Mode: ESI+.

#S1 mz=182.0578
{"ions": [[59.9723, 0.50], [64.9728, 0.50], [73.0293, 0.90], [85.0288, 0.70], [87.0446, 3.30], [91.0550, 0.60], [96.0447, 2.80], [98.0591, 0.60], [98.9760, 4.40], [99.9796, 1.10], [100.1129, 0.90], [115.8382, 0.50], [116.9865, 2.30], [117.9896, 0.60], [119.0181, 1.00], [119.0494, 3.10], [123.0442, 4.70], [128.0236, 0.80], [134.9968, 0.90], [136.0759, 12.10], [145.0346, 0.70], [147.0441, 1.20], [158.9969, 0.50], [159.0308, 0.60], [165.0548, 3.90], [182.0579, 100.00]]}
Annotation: Low-mass fragments fit 123.0442 C7H7O2+, 96.0447 C5H6NO+, 87.0446 C4H7O2+, 85.0288 C4H5O2+. Collision energy 27.5.

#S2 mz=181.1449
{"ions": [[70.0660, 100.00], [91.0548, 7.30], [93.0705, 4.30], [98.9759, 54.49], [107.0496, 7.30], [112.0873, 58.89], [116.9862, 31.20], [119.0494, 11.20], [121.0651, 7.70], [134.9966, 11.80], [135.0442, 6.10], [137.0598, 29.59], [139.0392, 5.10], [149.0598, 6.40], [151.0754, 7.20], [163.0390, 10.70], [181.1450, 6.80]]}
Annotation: Likely formula C9H16N4 ([M+H]+, ion C9H17N4+). Collision energy 27.5.
Fragment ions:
181.1450 C9H17N4+ precursor
112.0873 C5H10N3+
93.0705 C7H9+
91.0548 C7H7+
70.0660 C4H8N+

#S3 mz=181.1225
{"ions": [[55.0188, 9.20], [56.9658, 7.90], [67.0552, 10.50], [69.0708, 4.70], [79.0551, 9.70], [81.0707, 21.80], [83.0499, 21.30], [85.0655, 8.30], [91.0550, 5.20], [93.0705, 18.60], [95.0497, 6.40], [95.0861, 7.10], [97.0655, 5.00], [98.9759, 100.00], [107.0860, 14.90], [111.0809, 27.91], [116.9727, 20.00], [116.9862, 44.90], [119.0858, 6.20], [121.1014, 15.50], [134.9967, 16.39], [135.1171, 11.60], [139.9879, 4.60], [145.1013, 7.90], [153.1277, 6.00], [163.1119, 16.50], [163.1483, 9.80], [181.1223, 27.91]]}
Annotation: Likely formula C11H16O2 ([M+H]+, ion C11H17O2+). Collision energy 27.5.

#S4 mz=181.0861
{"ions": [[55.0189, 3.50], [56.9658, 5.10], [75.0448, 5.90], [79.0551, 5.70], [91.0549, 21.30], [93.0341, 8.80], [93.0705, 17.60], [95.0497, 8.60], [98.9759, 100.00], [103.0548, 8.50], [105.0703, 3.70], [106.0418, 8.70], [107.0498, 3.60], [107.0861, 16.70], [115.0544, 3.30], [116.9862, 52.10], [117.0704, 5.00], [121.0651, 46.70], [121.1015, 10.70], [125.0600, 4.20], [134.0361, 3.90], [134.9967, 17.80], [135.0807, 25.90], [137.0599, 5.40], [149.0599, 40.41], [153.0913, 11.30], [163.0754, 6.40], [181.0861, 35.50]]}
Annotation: Composition C10H13O3+; not identified further. Collision energy 27.5.
Fragment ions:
181.0861 C10H13O3+ precursor
163.0754 C10H11O2+
153.0913 C9H13O2+
149.0599 C9H9O2+
137.0599 C8H9O2+
135.0807 C9H11O+
125.0600 C7H9O2+
121.0651 C8H9O+
117.0704 C9H9+
107.0861 C8H11+
103.0548 C8H7+
95.0497 C6H7O+
93.0705 C7H9+
93.0341 C6H5O+
91.0549 C7H7+
79.0551 C6H7+
75.0448 C3H7O2+

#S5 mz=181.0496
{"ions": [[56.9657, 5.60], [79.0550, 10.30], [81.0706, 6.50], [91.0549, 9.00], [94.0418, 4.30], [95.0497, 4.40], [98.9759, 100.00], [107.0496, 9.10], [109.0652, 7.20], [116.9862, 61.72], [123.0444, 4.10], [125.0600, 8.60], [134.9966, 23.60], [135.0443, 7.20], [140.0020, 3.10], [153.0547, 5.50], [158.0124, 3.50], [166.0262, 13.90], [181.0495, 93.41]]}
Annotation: Composition C9H9O4+; not identified further. Much of the strong signal is not assigned to this ion. Collision energy 27.5.

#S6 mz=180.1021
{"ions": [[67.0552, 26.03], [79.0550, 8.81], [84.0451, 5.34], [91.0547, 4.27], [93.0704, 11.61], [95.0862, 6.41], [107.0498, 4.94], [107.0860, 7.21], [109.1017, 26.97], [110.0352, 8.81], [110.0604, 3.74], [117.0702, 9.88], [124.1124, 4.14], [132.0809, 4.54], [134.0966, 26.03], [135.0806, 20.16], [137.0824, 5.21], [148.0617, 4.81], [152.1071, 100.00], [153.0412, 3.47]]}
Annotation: Likely formula C10H13NO2 ([M+H]+, ion C10H14NO2+). Collision energy 27.5.
Fragment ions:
152.1071 C9H14NO+
135.0806 C9H11O+
134.0966 C9H12N+
132.0809 C9H10N+
124.1124 C8H14N+
117.0702 C9H9+
109.1017 C8H13+
107.0860 C8H11+
107.0498 C7H7O+
95.0862 C7H11+
93.0704 C7H9+
91.0547 C7H7+
84.0451 C4H6NO+
79.0550 C6H7+
67.0552 C5H7+

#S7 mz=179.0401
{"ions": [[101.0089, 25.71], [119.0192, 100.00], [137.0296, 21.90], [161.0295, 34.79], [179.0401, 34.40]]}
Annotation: Losses from the precursor: H2O to 161.0295, C2H2O to 137.0296, C2H4O2 to 119.0192. Collision energy 27.5.

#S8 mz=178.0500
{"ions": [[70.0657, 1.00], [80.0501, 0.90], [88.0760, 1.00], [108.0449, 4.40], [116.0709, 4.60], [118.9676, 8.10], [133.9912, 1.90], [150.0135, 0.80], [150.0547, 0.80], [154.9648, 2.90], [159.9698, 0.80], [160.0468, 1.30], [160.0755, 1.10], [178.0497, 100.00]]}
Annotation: Ion formula probably C9H8NO3+. Collision energy 27.5.

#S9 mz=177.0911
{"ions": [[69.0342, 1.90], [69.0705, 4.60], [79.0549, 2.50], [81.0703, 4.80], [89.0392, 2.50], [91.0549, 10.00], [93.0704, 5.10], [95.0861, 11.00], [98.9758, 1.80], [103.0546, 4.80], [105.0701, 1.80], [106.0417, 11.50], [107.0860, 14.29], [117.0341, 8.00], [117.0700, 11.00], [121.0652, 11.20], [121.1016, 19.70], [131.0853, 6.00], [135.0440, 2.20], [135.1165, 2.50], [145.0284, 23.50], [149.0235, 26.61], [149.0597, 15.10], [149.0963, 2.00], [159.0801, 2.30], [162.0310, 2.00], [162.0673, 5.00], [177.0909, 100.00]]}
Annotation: Composition C11H13O2+; not identified further. Collision energy 27.5.
Fragment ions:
177.0909 C11H13O2+ precursor
162.0673 C10H10O2+•
159.0801 C11H11O+
149.0963 C10H13O+
149.0597 C9H9O2+
135.0440 C8H7O2+
131.0853 C10H11+
121.1016 C9H13+
121.0652 C8H9O+
117.0700 C9H9+
117.0341 C8H5O+
107.0860 C8H11+
106.0417 C7H6O+•
105.0701 C8H9+
103.0546 C8H7+
95.0861 C7H11+
93.0704 C7H9+
91.0549 C7H7+
89.0392 C7H5+
81.0703 C6H9+
79.0549 C6H7+
69.0705 C5H9+
69.0342 C4H5O+
Structure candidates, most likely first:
Allyl phenylacetate, C=CCOC(=O)Cc1ccccc1 as [M+H]+ (30%)
Ethyl 4-methoxyphenylacetate, CCOC(=O)Cc1ccc(OC)cc1 as [M+H-H2O]+ (4%)
something else (66%)

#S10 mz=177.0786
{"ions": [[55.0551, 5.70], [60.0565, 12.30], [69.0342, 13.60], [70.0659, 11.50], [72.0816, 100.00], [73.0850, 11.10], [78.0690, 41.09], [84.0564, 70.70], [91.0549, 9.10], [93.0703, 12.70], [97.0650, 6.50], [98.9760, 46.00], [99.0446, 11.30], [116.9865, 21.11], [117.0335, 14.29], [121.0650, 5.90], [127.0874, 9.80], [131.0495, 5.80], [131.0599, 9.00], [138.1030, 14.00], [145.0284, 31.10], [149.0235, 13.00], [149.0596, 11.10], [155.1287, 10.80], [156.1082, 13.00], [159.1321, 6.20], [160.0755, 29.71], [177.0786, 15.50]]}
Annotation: Low-mass fragments fit 127.0874 C6H11N2O+, 121.0650 C8H9O+, 99.0446 C5H7O2+, 97.0650 C6H9O+, 69.0342 C4H5O+. Collision energy 27.5.

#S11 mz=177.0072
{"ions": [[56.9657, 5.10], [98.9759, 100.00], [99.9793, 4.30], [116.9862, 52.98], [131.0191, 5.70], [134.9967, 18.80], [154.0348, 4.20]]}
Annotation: Likely calcium adduct ion: CaC4H9O5+. Collision energy 27.5.

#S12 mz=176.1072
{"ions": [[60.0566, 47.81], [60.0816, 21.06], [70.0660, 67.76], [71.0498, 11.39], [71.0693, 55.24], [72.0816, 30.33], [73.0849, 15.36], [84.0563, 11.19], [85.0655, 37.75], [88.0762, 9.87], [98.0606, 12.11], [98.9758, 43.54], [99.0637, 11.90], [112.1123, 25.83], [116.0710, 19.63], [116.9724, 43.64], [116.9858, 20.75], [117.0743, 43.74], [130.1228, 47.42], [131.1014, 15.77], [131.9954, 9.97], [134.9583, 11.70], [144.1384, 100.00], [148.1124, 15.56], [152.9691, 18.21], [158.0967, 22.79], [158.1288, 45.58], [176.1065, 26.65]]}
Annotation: Ion formula probably C11H14NO+. Collision energy 27.5.

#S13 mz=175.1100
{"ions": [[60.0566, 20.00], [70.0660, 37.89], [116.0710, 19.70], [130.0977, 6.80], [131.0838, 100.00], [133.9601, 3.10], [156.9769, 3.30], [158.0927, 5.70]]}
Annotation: Low-mass fragments fit 116.0710 C5H10NO2+. Collision energy 27.5.

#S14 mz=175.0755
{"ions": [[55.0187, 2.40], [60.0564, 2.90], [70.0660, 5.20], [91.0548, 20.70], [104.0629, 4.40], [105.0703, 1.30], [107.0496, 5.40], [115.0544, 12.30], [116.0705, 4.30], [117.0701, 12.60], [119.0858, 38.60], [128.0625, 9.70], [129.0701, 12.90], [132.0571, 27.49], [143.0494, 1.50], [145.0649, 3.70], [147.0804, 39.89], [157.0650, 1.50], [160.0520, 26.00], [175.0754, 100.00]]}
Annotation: Losses from the precursor: CO to 147.0804, CH2O2 to 129.0701, C2H4O2 to 115.0544. Low-mass fragments fit 129.0701 C10H9+, 119.0858 C9H11+, 117.0701 C9H9+, 115.0544 C9H7+, 107.0496 C7H7O+, 91.0548 C7H7+. Possible markers: 91.0548 (benzyl or tropylium). Collision energy 27.5.

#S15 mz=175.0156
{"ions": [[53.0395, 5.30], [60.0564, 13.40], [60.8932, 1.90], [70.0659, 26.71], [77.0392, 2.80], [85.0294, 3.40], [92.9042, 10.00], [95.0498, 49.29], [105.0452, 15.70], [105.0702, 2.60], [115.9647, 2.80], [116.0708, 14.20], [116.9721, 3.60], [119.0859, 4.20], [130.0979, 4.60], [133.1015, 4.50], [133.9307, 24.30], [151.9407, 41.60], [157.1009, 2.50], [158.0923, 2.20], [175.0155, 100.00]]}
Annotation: Losses from the precursor: HPO3 to 95.0498. Low-mass fragments fit 95.0498 C6H7O+, 77.0392 C6H5+. Collision energy 27.5.

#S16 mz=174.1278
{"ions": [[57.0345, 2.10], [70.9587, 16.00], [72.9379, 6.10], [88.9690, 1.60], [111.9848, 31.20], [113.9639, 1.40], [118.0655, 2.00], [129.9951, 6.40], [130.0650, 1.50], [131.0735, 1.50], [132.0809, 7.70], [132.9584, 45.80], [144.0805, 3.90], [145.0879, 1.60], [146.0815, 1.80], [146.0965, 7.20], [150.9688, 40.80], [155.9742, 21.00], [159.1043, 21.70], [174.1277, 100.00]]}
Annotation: Composition C12H16N+; not identified further. Much of the strong signal is not assigned to this ion. Collision energy 27.5.

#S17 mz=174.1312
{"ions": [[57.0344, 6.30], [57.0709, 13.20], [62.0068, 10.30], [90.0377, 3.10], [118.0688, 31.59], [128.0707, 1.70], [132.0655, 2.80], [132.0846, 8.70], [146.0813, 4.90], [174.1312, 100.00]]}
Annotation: Ion formula probably C9H20NS+. This spectrum alone may not be enough to confirm it. Collision energy 27.5.
Fragment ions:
174.1312 C9H20NS+ precursor
132.0846 C6H14NS+
118.0688 C5H12NS+
90.0377 C3H8NS+
62.0068 CH4NS+
57.0709 C4H9+
Structure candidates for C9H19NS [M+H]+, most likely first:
N,N-dibutylmethanethioamide, CCCCN(C=S)CCCC (16%)
something else (84%)

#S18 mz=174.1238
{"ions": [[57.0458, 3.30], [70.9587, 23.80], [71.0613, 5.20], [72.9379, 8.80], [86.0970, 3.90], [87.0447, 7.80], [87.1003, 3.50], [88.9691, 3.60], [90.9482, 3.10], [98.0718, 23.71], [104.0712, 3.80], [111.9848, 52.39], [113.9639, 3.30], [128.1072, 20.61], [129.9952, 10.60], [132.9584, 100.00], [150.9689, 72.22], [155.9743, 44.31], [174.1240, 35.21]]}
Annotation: Ion formula probably C7H16N3O2+. This spectrum alone may not be enough to confirm it. Much of the strong signal is not assigned to this ion. Collision energy 27.5.

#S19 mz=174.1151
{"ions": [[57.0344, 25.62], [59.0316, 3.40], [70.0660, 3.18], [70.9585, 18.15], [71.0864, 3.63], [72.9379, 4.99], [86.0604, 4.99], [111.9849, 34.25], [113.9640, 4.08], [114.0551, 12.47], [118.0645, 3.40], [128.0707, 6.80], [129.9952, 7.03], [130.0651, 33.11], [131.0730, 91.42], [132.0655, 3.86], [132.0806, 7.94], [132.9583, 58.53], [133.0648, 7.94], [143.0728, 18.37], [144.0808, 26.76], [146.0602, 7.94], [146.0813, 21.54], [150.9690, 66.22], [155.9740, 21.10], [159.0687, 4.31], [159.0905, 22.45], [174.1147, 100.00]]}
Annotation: Losses from the precursor: CH5N to 143.0728. Low-mass fragments fit 144.0808 C10H10N+, 132.0806 C9H10N+, 130.0651 C9H8N+. Possible markers: 130.0651 (indole methylene). Collision energy 27.5.

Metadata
Source given for the study: Selaginella moellendorffii
Acquired on: Q Exactive
Study: Reference metabolome of Selaginella moellendorffii, several tissues, redundant spectra removed
